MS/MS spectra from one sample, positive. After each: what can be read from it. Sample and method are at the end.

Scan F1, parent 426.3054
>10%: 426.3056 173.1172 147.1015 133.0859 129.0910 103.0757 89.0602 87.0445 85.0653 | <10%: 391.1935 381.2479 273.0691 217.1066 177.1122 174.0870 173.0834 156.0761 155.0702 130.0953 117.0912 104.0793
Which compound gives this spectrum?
Fragments with one fitting formula: 89.0602 C4H9O2+, 87.0445 C4H7O2+. Often a marker: 89.0602 (polyethylene glycol unit); isomers are possible. Formula candidates: C20H44NO8+ (score 0.24, explains 84%). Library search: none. It comes off at 195 s.

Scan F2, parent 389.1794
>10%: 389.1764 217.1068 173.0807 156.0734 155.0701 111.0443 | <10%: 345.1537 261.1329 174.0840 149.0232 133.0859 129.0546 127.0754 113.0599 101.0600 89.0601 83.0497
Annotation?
[M+H]+ of C18H28O9; best candidate, uncertain: 1,4,7,14,17-pentaoxacyclotricosane-8,13,18,23-tetrone, O=C1CCCCC(=O)OCCOC(=O)CCCCC(=O)OCCOCCO1. Confidence 0.65. It comes off at 193 s.
Peak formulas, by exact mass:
- m/z 83.0497 C5H7O+
- m/z 101.0600 C5H9O2+
- m/z 111.0443 C6H7O2+
- m/z 127.0754 C7H11O2+
- m/z 129.0546 C6H9O3+
- m/z 149.0232 C8H5O3+
- m/z 173.0807 C8H13O4+
- m/z 217.1068 C10H17O5+
- m/z 345.1537 C16H25O8+
Candidates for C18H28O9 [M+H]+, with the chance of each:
- 1,4,7,14,17-pentaoxacyclotricosane-8,13,18,23-tetrone, O=C1CCCCC(=O)OCCOC(=O)CCCCC(=O)OCCOCCO1 (0.65)
- none of these (0.35)

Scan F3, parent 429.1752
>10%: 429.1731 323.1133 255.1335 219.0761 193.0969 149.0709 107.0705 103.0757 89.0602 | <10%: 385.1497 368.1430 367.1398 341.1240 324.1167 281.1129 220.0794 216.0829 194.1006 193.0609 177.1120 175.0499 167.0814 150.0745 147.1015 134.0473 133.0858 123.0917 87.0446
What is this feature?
Ion formula C18H30NaO10+; adduct and structure open. This ion alone may not settle the call. It comes off at 194 s.

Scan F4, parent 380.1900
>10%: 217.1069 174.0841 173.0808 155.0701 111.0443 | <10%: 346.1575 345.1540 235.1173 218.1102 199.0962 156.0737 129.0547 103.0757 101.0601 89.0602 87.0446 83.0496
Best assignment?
[M+NH4]+ of C16H26O9, probably O=C(O)CCCCC(=O)OCCOCCOC(=O)CCCCC(=O)O. Confidence 0.77. It comes off at 192 s.
Peak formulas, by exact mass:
- m/z 101.0601 C5H9O2+ (*CCCCC(=O)O)
- m/z 103.0757 C5H11O2+ (*CCCCC(=O)O)
- m/z 111.0443 C6H7O2+
- m/z 129.0547 C6H9O3+ (*C(=O)CCCCC(=O)O)
- m/z 173.0808 C8H13O4+ (*CCOC(=O)CCCCC(=O)O)
- m/z 217.1069 C10H17O5+ (*CCOCCOC(=O)CCCCC(=O)O)
- m/z 235.1173 C10H19O6+ (*OCCOCCOC(=O)CCCCC(=O)O)
- m/z 345.1540 C16H25O8+
Candidates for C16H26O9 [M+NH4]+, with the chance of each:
- O=C(O)CCCCC(=O)OCCOCCOC(=O)CCCCC(=O)O (0.77)
- none of these (0.23)

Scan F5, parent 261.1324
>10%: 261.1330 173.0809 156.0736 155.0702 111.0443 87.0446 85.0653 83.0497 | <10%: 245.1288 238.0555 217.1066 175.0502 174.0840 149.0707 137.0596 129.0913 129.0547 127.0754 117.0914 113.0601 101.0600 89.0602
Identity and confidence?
Likely magnesium adduct ion: MgC12H19N3O2+. Confidence 0.65. It comes off at 196 s.

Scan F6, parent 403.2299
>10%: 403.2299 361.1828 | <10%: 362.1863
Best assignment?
Ion C18H36NaO8+, likely [M+Na]+ of C18H36O8; structure open. This ion alone may not settle the call. Confidence 0.90. It comes off at 195 s.
Peak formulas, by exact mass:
- m/z 361.1828 C15H30NaO8+
- m/z 403.2299 C18H36NaO8+ (precursor)

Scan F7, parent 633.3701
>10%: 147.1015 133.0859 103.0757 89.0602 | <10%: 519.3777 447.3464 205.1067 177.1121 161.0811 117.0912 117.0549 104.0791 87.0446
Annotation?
Ion formula probably C28H57O15+. Confidence 0.58. It comes off at 196 s.
Peak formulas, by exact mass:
- m/z 87.0446 C4H7O2+
- m/z 89.0602 C4H9O2+
- m/z 103.0757 C5H11O2+
- m/z 117.0549 C5H9O3+
- m/z 117.0912 C6H13O2+
- m/z 147.1015 C7H15O3+
- m/z 177.1121 C8H17O4+
- m/z 205.1067 C9H17O5+
Candidates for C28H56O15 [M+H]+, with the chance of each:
- COCCOCCOCCOCCOCCOCCOCCOCCOCCOCCOCCOCCOCCC(=O)O (0.41)
- COCCOCCOCCOCCOCCOCCOCCOCCOCCOCCOCCOCCOCC(=O)OC (0.08)
- none of these (0.51)

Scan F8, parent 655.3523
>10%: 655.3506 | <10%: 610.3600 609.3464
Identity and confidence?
Ion C28H56NaO15+, likely [M+Na]+ of C28H56O15; structure open. Class: Carboxylic acids and derivatives. This ion alone may not settle the call. Confidence 0.79. It comes off at 196 s.
Peak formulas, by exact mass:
- m/z 609.3464 C27H54NaO13+
- m/z 655.3506 C28H56NaO15+ (precursor)

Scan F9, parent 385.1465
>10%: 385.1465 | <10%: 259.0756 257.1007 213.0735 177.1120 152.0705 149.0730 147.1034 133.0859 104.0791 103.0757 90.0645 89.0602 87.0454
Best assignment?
Ion C16H26NaO9+, likely [M+Na]+ of C16H26O9; structure open. This ion alone may not settle the call. Confidence 0.72. It comes off at 191 s.
Peak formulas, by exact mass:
- m/z 87.0454 C4H7O2+
- m/z 89.0602 C4H9O2+
- m/z 103.0757 C5H11O2+
- m/z 147.1034 C7H15O3+
- m/z 177.1120 C8H17O4+
- m/z 213.0735 C8H14NaO5+
- m/z 385.1465 C16H26NaO9+ (precursor)

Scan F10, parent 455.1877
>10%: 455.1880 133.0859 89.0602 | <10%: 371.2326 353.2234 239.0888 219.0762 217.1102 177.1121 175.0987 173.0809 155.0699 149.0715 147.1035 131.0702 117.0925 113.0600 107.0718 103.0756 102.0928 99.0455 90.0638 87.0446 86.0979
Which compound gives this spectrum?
[2M+Na]+ of C10H16O5; best candidate, uncertain: Lactone G (AA-DEG), O=C1CCCCC(=O)OCCOCCO1. This ion alone may not settle the call. Confidence 0.58. It comes off at 191 s.
Peak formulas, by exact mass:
- m/z 87.0446 C4H7O2+
- m/z 89.0602 C4H9O2+
- m/z 103.0756 C5H11O2+
- m/z 107.0718 C4H11O3+
- m/z 113.0600 C6H9O2+
- m/z 117.0925 C6H13O2+
- m/z 131.0702 C6H11O3+
- m/z 147.1035 C7H15O3+
- m/z 173.0809 C8H13O4+
- m/z 175.0987 C8H15O4+
- m/z 177.1121 C8H17O4+
- m/z 239.0888 C10H16NaO5+
- m/z 455.1880 C20H32NaO10+ (precursor)

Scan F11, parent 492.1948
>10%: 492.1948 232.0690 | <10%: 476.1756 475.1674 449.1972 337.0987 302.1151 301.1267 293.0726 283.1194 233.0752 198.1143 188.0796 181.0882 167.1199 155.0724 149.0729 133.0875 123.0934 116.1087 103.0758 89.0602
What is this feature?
Precursor loses NH3 to 475.1674. Fragments with one fitting formula: 167.1199 C9H15N2O+, 123.0934 C7H11N2+, 116.1087 C6H14NO+, 89.0602 C4H9O2+. Often a marker: 89.0602 (polyethylene glycol unit); isomers are possible. Formula candidates: C18H30N5O11+ (score 0.43, explains 96%); C21H31N3NaO9+ (score 0.10, explains 96%). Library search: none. It comes off at 193 s.

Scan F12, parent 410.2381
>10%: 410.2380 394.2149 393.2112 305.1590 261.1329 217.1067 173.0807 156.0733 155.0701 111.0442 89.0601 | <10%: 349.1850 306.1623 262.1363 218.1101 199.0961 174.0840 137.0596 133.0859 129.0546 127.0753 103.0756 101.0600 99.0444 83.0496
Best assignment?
Ion C18H36NO9+, likely [M+NH4]+ of C18H32O9; structure open. Confidence 0.89. It comes off at 192 s.
Peak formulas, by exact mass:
- m/z 83.0496 C5H7O+
- m/z 89.0601 C4H9O2+
- m/z 99.0444 C5H7O2+
- m/z 101.0600 C5H9O2+
- m/z 111.0442 C6H7O2+
- m/z 129.0546 C6H9O3+
- m/z 137.0596 C8H9O2+
- m/z 173.0807 C8H13O4+
- m/z 217.1067 C10H17O5+
- m/z 261.1329 C12H21O6+
- m/z 305.1590 C14H25O7+
- m/z 349.1850 C16H29O8+
- m/z 393.2112 C18H33O9+
- m/z 410.2380 C18H36NO9+ (precursor)
Candidates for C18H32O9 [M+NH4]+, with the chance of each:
- O=C1CCCCC(=O)OCCOCCOCCOCCOCCOCCO1 (in silico) (0.12)
- none of these (0.88)

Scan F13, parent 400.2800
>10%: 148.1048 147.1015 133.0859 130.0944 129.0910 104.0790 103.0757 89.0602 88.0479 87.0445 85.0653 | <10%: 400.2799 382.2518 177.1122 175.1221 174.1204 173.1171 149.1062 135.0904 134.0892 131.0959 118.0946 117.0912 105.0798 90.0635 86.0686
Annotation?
Fragments with one fitting formula: 89.0602 C4H9O2+, 87.0445 C4H7O2+. Often a marker: 89.0602 (polyethylene glycol unit); isomers are possible. Formula: undetermined. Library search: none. It comes off at 197 s.

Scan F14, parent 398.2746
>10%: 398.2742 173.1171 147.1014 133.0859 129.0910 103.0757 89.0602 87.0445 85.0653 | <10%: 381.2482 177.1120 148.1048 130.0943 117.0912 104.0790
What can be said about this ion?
[M+NH4]+ of C18H36O8; best candidate, uncertain: C=CCOCCOCCOCCOCCOCCOCCOCCOC. Confidence 0.69. It comes off at 193 s.
Peak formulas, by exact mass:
- m/z 85.0653 C5H9O+
- m/z 87.0445 C4H7O2+
- m/z 89.0602 C4H9O2+
- m/z 103.0757 C5H11O2+
- m/z 117.0912 C6H13O2+
- m/z 129.0910 C7H13O2+
- m/z 147.1014 C7H15O3+
- m/z 173.1171 C9H17O3+
- m/z 398.2742 C18H40NO8+ (precursor)
Candidates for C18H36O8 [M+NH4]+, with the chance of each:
- C=CCOCCOCCOCCOCCOCCOCCOCCOC (0.69)
- none of these (0.31)

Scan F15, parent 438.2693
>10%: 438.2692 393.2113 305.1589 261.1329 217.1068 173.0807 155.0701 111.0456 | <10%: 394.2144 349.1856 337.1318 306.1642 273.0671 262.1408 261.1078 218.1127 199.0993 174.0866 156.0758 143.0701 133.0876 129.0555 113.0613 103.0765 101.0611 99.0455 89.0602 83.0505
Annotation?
Precursor loses C2H7N to 393.2113. Fragments with one fitting formula: 111.0456 C6H7O2+, 99.0455 C5H7O2+, 89.0602 C4H9O2+. Formula candidates: C24H40NO4S+ (score 0.13, explains 95%). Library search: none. It comes off at 194 s.

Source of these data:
Sample origin: Homo sapiens
Instrument: Q Exactive
Study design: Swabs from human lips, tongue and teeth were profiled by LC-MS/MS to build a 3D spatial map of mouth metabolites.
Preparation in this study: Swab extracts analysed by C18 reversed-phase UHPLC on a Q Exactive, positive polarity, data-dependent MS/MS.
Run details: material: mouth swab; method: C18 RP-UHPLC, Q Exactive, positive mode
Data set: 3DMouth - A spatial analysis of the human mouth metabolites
